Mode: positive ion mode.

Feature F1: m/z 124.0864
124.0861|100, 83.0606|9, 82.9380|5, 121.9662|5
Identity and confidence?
Best ion formula, uncertain: C6H10N3+. This scan alone may not settle the call. Observed at 8.9 min.

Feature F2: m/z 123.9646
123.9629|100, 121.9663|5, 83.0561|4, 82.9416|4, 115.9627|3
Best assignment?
Reads as inorganic or metal-containing ion. Observed at 8.9 min.

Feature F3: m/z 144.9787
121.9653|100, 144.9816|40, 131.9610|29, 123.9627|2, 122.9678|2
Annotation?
Reads as inorganic or metal-containing ion. This scan alone may not settle the call. Observed at 9.0 min.

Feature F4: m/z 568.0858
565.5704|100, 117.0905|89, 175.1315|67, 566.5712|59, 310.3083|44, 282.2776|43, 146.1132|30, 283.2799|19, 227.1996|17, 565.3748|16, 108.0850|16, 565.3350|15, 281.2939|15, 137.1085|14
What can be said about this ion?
Small ions: 117.0905 C6H13O2+. No confident formula. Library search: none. Observed at 9.0 min.

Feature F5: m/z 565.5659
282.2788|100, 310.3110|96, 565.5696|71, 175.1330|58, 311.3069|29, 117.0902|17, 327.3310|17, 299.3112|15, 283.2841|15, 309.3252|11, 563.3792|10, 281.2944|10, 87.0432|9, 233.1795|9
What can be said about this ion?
Small ions: 87.0432 C4H7O2+. No confident formula. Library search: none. Observed at 9.0 min.

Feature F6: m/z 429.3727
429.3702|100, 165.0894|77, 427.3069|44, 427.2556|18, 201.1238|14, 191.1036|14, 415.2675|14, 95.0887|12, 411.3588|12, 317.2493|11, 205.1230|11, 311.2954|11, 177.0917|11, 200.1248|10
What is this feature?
Best ion formula, uncertain: C29H49O2+. Observed at 9.1 min.

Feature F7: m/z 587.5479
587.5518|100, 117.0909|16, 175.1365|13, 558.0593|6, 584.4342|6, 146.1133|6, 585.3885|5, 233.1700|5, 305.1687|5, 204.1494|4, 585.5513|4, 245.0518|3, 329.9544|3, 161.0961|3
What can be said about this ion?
Small ions: 117.0909 C6H13O2+. No confident formula. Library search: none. Observed at 9.2 min.

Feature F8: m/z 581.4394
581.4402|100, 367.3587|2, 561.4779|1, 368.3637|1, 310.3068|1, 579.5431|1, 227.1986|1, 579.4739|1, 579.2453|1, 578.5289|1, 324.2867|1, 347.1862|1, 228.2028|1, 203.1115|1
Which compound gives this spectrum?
Best ion formula, uncertain: C32H62NaO7+. This ion alone may not settle the call. Observed at 9.2 min.

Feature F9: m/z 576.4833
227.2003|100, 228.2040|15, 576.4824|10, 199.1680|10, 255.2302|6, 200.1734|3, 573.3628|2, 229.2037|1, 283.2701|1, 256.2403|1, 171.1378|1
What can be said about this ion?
Tentatively CCCCCCCCCCCC(=O)OCCOCCOCCOCCOC(=O)CCCCCCCCCCC or a related isomer (C32H62O7, [M+NH4]+). Observed at 9.2 min.
Ranked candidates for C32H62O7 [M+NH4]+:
- CCCCCCCCCCCC(=O)OCCOCCOCCOCCOC(=O)CCCCCCCCCCC: 0.66
- not listed: 0.34
Peak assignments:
- 576.4824: precursor
- 255.2302: C16H31O2+
- 227.2003: C14H27O2+
- 199.1680: C12H23O2+

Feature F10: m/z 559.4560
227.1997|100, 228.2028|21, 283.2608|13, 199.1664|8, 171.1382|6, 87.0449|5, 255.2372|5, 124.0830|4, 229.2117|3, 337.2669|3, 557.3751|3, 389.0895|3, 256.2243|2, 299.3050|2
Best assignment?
Composition C32H63O7+; not identified further. This scan alone may not settle the call. Observed at 9.2 min.
Peak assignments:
- 227.1997: C14H27O2+
- 171.1382: C10H19O2+

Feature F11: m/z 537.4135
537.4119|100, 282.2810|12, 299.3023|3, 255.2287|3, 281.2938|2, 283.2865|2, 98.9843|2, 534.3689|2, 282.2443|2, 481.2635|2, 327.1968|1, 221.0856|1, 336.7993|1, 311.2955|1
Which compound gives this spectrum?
Best ion formula, uncertain: C30H58NaO6+. This ion alone may not settle the call. Observed at 9.3 min.

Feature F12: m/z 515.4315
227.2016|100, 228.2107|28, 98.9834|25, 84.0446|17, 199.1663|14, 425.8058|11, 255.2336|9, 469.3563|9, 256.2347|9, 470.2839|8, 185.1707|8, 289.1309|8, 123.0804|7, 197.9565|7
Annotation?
Best ion formula, uncertain: C30H59O6+. This scan alone may not settle the call. Observed at 9.3 min.

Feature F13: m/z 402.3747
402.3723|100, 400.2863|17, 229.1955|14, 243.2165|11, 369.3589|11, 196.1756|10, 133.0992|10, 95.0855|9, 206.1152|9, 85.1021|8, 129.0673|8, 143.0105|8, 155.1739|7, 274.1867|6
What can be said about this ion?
Best ion formula, uncertain: C27H48NO+. This scan alone may not settle the call. Observed at 9.4 min.

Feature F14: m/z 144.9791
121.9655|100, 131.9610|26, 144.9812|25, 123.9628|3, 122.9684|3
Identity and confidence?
Reads as inorganic or metal-containing ion. This scan alone may not settle the call. Observed at 9.4 min.

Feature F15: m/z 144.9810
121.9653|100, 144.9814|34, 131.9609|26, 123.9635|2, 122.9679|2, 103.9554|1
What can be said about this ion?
Reads as inorganic or metal-containing ion. Observed at 9.5 min.

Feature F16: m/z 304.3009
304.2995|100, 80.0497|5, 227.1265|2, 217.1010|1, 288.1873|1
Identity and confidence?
Tentatively Cetylpyridinium, CCCCCCCCCCCCCCCC[n+]1ccccc1 or a related isomer (C21H38N, [M]+). Observed at 9.5 min.
Ranked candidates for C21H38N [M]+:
- Cetylpyridinium, CCCCCCCCCCCCCCCC[n+]1ccccc1: 0.47
- not listed: 0.53
Peak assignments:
- 304.2995: precursor
- 80.0497: C5H6N+

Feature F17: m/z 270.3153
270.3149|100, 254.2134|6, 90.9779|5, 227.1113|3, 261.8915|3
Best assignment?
Best ion formula, uncertain: C18H40N+. Observed at 9.6 min.

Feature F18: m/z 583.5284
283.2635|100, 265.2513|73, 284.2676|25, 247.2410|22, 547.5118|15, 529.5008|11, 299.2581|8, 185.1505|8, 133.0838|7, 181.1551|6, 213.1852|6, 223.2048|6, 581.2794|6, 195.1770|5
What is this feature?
C36H71O5+; most likely C36H70O5 as [M+H]+. No structure assigned. Observed at 9.6 min.

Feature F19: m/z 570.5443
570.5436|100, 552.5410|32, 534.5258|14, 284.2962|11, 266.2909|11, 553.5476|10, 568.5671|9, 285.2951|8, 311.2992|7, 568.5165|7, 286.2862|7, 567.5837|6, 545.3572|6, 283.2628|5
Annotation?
Composition C35H72NO4+; not identified further. This scan alone may not settle the call. Observed at 9.6 min.

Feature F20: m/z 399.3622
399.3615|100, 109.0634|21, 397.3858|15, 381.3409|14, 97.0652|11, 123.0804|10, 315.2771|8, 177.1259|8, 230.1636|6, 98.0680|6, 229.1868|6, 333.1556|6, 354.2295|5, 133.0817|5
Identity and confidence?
Composition C28H47O+; not identified further. This scan alone may not settle the call. Observed at 9.6 min.

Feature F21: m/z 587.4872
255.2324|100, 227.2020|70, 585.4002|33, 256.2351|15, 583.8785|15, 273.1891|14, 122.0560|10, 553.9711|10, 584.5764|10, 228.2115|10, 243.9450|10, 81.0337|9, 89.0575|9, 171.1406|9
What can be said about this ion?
Best ion formula, uncertain: C34H67O7+. This scan alone may not settle the call. Observed at 9.7 min.

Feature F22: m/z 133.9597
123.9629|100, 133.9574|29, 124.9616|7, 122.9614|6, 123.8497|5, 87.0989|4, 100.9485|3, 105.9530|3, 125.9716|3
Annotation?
Reads as inorganic or metal-containing ion. Observed at 9.7 min.

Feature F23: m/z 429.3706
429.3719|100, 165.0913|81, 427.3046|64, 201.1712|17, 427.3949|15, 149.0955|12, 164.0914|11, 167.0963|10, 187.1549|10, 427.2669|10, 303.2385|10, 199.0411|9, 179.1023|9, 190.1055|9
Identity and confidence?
Composition C29H49O2+; not identified further. This scan alone may not settle the call. Observed at 9.7 min.

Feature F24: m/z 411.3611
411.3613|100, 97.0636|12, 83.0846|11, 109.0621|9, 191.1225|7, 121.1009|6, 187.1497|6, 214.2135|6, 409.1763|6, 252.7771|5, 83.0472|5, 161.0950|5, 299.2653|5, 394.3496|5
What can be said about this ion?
Best ion formula, uncertain: C29H47O+. This scan alone may not settle the call. Observed at 9.7 min.

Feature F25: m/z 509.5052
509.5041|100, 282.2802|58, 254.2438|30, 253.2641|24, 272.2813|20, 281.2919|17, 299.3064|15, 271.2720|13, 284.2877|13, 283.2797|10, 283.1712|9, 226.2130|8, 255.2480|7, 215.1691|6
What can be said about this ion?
Best ion formula, uncertain: C32H65N2O2+. This scan alone may not settle the call. Observed at 9.7 min.

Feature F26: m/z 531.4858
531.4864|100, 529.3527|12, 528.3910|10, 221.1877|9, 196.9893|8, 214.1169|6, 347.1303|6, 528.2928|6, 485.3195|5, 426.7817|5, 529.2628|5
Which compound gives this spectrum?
Best ion formula, uncertain: C32H64N2NaO2+. This ion alone may not settle the call. Observed at 9.7 min.

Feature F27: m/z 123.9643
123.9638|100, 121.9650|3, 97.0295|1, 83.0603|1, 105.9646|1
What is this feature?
Reads as inorganic or metal-containing ion. This scan alone may not settle the call. Observed at 9.9 min.

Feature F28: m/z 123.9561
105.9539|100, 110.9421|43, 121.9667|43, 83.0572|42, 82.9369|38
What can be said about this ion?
Reads as inorganic or metal-containing ion. Observed at 9.9 min.

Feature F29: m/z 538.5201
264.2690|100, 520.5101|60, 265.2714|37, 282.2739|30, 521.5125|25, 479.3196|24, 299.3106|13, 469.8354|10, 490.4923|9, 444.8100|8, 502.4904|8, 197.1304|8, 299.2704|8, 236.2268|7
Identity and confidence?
Composition C34H68NO3+; not identified further. This scan alone may not settle the call. Observed at 9.9 min.

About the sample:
Source: Homo sapiens
Mass spectrometer: maXis impact HD
Sample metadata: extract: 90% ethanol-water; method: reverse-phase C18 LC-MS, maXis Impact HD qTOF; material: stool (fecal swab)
Title: American Gut Phase 1 - Metabolomics
MassIVE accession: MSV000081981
